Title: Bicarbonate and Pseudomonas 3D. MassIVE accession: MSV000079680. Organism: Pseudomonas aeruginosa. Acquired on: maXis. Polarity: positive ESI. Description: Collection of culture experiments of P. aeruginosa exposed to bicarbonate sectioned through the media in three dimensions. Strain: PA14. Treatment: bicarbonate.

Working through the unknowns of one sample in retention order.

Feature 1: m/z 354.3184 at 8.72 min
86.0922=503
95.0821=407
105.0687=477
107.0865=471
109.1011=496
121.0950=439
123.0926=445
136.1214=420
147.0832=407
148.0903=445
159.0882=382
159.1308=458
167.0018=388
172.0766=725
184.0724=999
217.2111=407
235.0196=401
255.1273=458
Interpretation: Fragments with one fitting formula: 123.0926 C7H11N2+, 109.1011 C8H13+, 107.0865 C8H11+. No formula scored well. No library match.

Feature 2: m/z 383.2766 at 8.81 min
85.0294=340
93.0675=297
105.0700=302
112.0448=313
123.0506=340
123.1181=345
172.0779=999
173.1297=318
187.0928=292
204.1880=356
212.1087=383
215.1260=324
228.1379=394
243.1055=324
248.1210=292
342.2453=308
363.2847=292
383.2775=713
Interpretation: Fragments with one fitting formula: 105.0700 C8H9+, 85.0294 C4H5O2+. No formula scored well. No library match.

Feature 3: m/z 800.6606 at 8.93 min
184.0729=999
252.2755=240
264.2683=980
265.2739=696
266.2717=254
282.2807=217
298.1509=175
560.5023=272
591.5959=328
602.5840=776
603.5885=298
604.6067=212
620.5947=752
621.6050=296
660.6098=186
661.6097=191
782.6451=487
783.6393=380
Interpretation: Mass differences fit H2O to 782.6451, C6H12O6 to 620.5947. No formula scored well. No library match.

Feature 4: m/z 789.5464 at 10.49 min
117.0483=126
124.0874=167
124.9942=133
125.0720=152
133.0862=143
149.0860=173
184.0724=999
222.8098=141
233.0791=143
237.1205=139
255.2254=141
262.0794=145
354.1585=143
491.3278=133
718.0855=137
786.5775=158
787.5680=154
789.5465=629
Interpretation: Fragments with one fitting formula: 125.0720 C6H9N2O+. No formula scored well. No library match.

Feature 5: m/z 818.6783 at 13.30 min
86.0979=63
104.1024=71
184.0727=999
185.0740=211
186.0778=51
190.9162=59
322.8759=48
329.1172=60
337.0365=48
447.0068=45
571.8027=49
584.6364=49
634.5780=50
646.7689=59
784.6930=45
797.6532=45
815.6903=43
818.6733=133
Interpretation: Ion formula probably C46H94N2O7P+. What was isolated is the M+1 isotope of that ion. Confidence 0.51.

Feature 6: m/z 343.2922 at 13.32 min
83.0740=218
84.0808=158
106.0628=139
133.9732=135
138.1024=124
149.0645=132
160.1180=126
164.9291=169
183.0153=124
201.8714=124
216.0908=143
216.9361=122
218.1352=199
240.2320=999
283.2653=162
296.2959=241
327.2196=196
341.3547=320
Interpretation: Fragments with one fitting formula: 84.0808 C5H10N+. Commonly read as 84.0808 (lysine or pipecolate immonium), though other structures fit. No formula scored well. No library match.
